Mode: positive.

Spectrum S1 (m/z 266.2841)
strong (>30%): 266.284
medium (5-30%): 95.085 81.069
The ion is C18H36N+. Confidence 0.99. RT 11.2 min.
Peak formulas, by exact mass: 81.069 = C6H9+ | 95.085 = C7H11+ | 266.284 = precursor

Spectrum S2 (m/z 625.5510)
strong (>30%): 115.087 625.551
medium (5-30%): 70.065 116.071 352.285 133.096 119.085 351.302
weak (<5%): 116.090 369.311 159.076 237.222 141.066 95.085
[M+H]+ of C37H72N2O5; a weak lead is CCCCCCCCCCCCCCCC(=O)OC(CCCCCCCCCCCCC)CC(=O)NC(CCCN)C(=O)O or something close to it. Likely class: Carboxylic acids and derivatives. Confidence 0.52. RT 18.1 min.
Peak formulas, by exact mass: 70.065 = C4H8N+ | 115.087 = C5H11N2O+ | 116.071 = C5H10NO2+ | 119.085 = C9H11+ | 133.096 = C5H13N2O2+ | 159.076 = C6H11N2O3+ | 352.285 = C21H38NO3+ | 369.311 = C21H41N2O3+ | 625.551 = precursor
Chance of each structure for C37H72N2O5 [M+H]+: CCCCCCCCCCCCCCCC(=O)OC(CCCCCCCCCCCCC)CC(=O)NC(CCCN)C(=O)O (0.42) | CCCCCCCCCCCCCCCC(=O)OC(CCCCCCCC)CCCCCCC(=O)NC(CCCN)C(=O)O (0.04) | something else (0.54)

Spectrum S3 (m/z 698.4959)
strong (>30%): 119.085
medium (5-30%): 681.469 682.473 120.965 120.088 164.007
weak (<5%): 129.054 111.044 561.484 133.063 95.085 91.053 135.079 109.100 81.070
Ion formula probably C42H68NO7+. This scan alone may not settle the call. Confidence 0.69. RT 19.9 min.
Peak formulas, by exact mass: 119.085 = C9H11+ | 681.469 = C42H65O7+ (loss of NH3)
Chance of each structure for C42H64O7 [M+NH4]+: CCCCCCCCCCCCCCCCCC(=O)OCC(O)C1OC(c2ccc(C)c(C)c2)OC2COC(c3ccc(C)c(C)c3)OC21 (0.29) | something else (0.71)

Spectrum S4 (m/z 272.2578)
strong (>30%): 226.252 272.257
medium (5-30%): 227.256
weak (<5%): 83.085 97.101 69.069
[M+H]+ of C16H33NO2; a weak lead is 2-aminohexadecanoic acid, CCCCCCCCCCCCCCC(N)C(=O)O or something close to it. Likely class: Carboxylic acids and derivatives. Confidence 0.53. RT 10.0 min.
Peak formulas, by exact mass: 83.085 = C6H11+ | 226.252 = C15H32N+ (loss of CH2O2) | 272.257 = precursor
Chance of each structure for C16H33NO2 [M+H]+: 2-aminohexadecanoic acid, CCCCCCCCCCCCCCC(N)C(=O)O (0.53) | something else (0.47)

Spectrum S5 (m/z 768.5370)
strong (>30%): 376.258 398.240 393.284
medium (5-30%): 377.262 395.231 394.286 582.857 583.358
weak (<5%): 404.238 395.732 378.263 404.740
Ion formula probably C42H70N7O6+. This ion alone may not settle the call. Confidence 0.52. RT 9.1 min.
Peak formulas, by exact mass: 376.258 = C21H34N3O3+ | 393.284 = C21H37N4O3+ | 395.231 = C24H31N2O3+ | 583.358 = C31H47N6O5+

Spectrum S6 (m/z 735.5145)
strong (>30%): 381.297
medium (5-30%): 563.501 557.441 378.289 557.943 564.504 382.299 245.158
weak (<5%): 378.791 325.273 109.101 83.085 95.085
Ion formula probably C39H76O10P+. RT 15.9 min.
Peak formulas, by exact mass: 109.101 = C8H13+ | 325.273 = C20H37O3+ | 381.297 = C23H41O4+ | 557.441 = C32H61O7+ | 563.501 = C36H67O4+

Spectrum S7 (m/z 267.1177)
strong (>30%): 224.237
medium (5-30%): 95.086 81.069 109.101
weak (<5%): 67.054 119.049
Small ions: 109.101 C8H13+, 95.086 C7H11+. No confident formula. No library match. RT 9.4 min.

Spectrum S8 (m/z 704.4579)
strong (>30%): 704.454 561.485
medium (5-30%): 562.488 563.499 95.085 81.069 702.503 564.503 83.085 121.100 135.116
Small ions: 135.116 C10H15+, 121.100 C9H13+, 95.085 C7H11+, 83.085 C6H11+, 81.069 C6H9+. No confident formula. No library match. RT 19.5 min.

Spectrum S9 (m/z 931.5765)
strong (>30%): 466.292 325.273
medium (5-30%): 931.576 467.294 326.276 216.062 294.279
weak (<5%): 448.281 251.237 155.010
Ion formula probably C44H89N2O14P2+. Likely class: Glycerophospholipids. Confidence 0.81. RT 10.9 min.
Peak formulas, by exact mass: 155.010 = C3H8O5P+ | 216.062 = C5H15NO6P+ | 251.237 = C17H31O+ | 294.279 = C19H36NO+ | 325.273 = C20H37O3+ | 931.576 = precursor

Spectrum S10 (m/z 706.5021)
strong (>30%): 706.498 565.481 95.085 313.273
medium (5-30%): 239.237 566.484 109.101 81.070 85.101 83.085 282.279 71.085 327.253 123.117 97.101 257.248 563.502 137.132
[M+H]+ of C37H72NO9P; a weak lead is CCCCCCCCCCCCCCCC(=O)NCCOP(=O)(O)OCC(COC(=O)CCCCC)OC(=O)CCCCCCCCC or something close to it. Likely class: Glycerophospholipids. Confidence 0.52. RT 18.2 min.
Peak formulas, by exact mass: 71.085 = C5H11+ | 81.070 = C6H9+ | 83.085 = C6H11+ | 85.101 = C6H13+ | 95.085 = C7H11+ | 97.101 = C7H13+ | 109.101 = C8H13+ | 123.117 = C9H15+ | 137.132 = C10H17+ | 239.237 = C16H31O+ | 257.248 = C16H33O2+ | 282.279 = C18H36NO+ | 313.273 = C19H37O3+ | 327.253 = C19H35O4+ | 563.502 = C36H67O4+ | 565.481 = C35H65O5+ | 706.498 = precursor

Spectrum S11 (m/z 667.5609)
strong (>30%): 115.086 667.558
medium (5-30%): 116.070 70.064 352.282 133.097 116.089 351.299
Ion formula probably C39H75N2O6+. Likely class: Carboxylic acids and derivatives. Confidence 0.88. RT 22.2 min.
Peak formulas, by exact mass: 70.064 = C4H8N+ | 115.086 = C5H11N2O+ | 116.070 = C5H10NO2+ | 133.097 = C5H13N2O2+ | 351.299 = C21H39N2O2+ | 352.282 = C21H38NO3+ | 667.558 = precursor

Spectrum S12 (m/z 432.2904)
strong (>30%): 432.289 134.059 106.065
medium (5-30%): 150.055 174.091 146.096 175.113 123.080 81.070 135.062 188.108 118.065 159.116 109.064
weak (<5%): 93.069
Small ions: 159.116 C12H15+, 146.096 C10H12N+, 123.080 C8H11O+, 118.065 C8H8N+, 106.065 C7H8N+, 93.069 C7H9+, 81.070 C6H9+. No confident formula. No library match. RT 12.6 min.

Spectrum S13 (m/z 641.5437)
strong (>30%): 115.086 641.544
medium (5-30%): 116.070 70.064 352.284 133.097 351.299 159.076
Ion C37H73N2O6+, likely [M+H]+ of C37H72N2O6; structure open. Likely class: Carboxylic acids and derivatives. Confidence 0.84. RT 20.6 min.
Peak formulas, by exact mass: 70.064 = C4H8N+ | 115.086 = C5H11N2O+ | 116.070 = C5H10NO2+ | 133.097 = C5H13N2O2+ | 159.076 = C6H11N2O3+ | 351.299 = C21H39N2O2+ | 352.284 = C21H38NO3+ | 641.544 = precursor

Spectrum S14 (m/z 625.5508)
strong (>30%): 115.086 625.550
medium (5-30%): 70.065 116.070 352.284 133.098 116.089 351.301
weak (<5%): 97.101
Ion C37H73N2O5+, likely [M+H]+ of C37H72N2O5; structure open. Likely class: Carboxylic acids and derivatives. Confidence 0.99. RT 15.6 min.
Peak formulas, by exact mass: 70.065 = C4H8N+ | 97.101 = C7H13+ | 115.086 = C5H11N2O+ | 116.070 = C5H10NO2+ | 133.098 = C5H13N2O2+ | 351.301 = C21H39N2O2+ | 352.284 = C21H38NO3+ | 625.550 = precursor
Chance of each structure for C37H72N2O5 [M+H]+: CCCCCCCCCCCCCCCC(=O)OC(CCCCCCCCCCCCC)CC(=O)NC(CCCN)C(=O)O (0.20) | CCCCCCCCCCCCCCCC(=O)OC(CCCCCCCC)CCCCCCC(=O)NC(CCCN)C(=O)O (0.05) | something else (0.75)

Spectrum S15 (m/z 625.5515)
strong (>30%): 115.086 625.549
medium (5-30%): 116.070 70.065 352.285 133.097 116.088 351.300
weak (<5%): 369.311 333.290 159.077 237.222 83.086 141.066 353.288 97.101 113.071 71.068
[M+H]+ of C37H72N2O5; a weak lead is CCCCCCCCCCCCCCCC(=O)OC(CCCCCCCCCCCCC)CC(=O)NC(CCCN)C(=O)O or something close to it. Likely class: Carboxylic acids and derivatives. Confidence 0.52. RT 16.8 min.
Peak formulas, by exact mass: 70.065 = C4H8N+ | 115.086 = C5H11N2O+ | 116.070 = C5H10NO2+ | 133.097 = C5H13N2O2+ | 333.290 = C21H37N2O+ | 351.300 = C21H39N2O2+ | 352.285 = C21H38NO3+ | 369.311 = C21H41N2O3+ | 625.549 = precursor
Chance of each structure for C37H72N2O5 [M+H]+: CCCCCCCCCCCCCCCC(=O)OC(CCCCCCCCCCCCC)CC(=O)NC(CCCN)C(=O)O (0.42) | CCCCCCCCCCCCCCCC(=O)OC(CCCCCCCC)CCCCCCC(=O)NC(CCCN)C(=O)O (0.04) | something else (0.54)

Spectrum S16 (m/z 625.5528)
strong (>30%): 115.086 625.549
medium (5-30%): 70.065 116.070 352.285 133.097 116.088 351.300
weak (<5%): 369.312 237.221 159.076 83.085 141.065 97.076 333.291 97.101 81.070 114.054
[M+H]+ of C37H72N2O5; a weak lead is CCCCCCCCCCCCCCCC(=O)OC(CCCCCCCCCCCCC)CC(=O)NC(CCCN)C(=O)O or something close to it. Likely class: Carboxylic acids and derivatives. Confidence 0.52. RT 17.6 min.
Peak formulas, by exact mass: 70.065 = C4H8N+ | 115.086 = C5H11N2O+ | 116.070 = C5H10NO2+ | 133.097 = C5H13N2O2+ | 159.076 = C6H11N2O3+ | 237.221 = C16H29O+ | 351.300 = C21H39N2O2+ | 352.285 = C21H38NO3+ | 369.312 = C21H41N2O3+ | 625.549 = precursor
Chance of each structure for C37H72N2O5 [M+H]+: CCCCCCCCCCCCCCCC(=O)OC(CCCCCCCCCCCCC)CC(=O)NC(CCCN)C(=O)O (0.42) | CCCCCCCCCCCCCCCC(=O)OC(CCCCCCCC)CCCCCCC(=O)NC(CCCN)C(=O)O (0.04) | something else (0.54)

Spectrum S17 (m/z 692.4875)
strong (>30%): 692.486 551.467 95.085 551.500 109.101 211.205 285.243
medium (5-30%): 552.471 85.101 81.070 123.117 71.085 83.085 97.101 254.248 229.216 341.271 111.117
[M+H]+ of C36H70NO9P; a weak lead is CCCCCCCCCCCCCC(=O)NCCOP(=O)(O)OCC(COC(=O)CCCCCCCCCCCC)OC(=O)CCC or something close to it. Likely class: Glycerophospholipids. Confidence 0.52. RT 17.6 min.
Peak formulas, by exact mass: 71.085 = C5H11+ | 81.070 = C6H9+ | 83.085 = C6H11+ | 85.101 = C6H13+ | 95.085 = C7H11+ | 97.101 = C7H13+ | 109.101 = C8H13+ | 111.117 = C8H15+ | 123.117 = C9H15+ | 211.205 = C14H27O+ | 229.216 = C14H29O2+ | 254.248 = C16H32NO+ | 285.243 = C20H31N+• | 341.271 = C23H35NO+• | 551.467 = C34H63O5+ | 551.500 = C35H67O4+ | 692.486 = precursor

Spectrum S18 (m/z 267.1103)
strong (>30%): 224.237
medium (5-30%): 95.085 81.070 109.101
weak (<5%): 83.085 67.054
Small ions: 109.101 C8H13+, 95.085 C7H11+, 81.070 C6H9+. No confident formula. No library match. RT 9.3 min.

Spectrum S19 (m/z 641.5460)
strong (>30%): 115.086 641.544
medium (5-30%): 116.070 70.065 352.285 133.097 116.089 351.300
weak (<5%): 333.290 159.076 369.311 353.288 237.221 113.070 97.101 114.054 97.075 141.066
Ion C37H73N2O6+, likely [M+H]+ of C37H72N2O6; structure open. Likely class: Carboxylic acids and derivatives. Confidence 0.83. RT 22.4 min.
Peak formulas, by exact mass: 70.065 = C4H8N+ | 115.086 = C5H11N2O+ | 116.070 = C5H10NO2+ | 133.097 = C5H13N2O2+ | 159.076 = C6H11N2O3+ | 333.290 = C21H37N2O+ | 351.300 = C21H39N2O2+ | 352.285 = C21H38NO3+ | 641.544 = precursor

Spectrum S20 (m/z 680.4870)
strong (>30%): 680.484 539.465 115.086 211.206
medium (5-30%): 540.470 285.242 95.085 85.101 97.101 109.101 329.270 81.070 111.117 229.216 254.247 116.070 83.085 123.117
Tentatively the lipid PE 30:0;O (C35H70NO9P, [M+H]+). Confidence 0.93. RT 17.9 min.
Peak formulas, by exact mass: 81.070 = C6H9+ | 83.085 = C6H11+ | 85.101 = C6H13+ | 95.085 = C7H11+ | 97.101 = C7H13+ | 109.101 = C8H13+ | 111.117 = C8H15+ | 116.070 = C5H10NO2+ | 123.117 = C9H15+ | 211.206 = C14H27O+ | 229.216 = C14H29O2+ | 254.247 = C16H32NO+ | 285.242 = C17H33O3+ | 329.270 = C22H35NO+• | 539.465 = C33H63O5+ | 680.484 = precursor

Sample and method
Source: Burkholderia
MS platform: impact
Time: 48 h
Strain: Burkholderia thailandensis E264
Medium: LB
Extract: ethyl acetate
Study: Burkholderia trimethoprim LB
Repository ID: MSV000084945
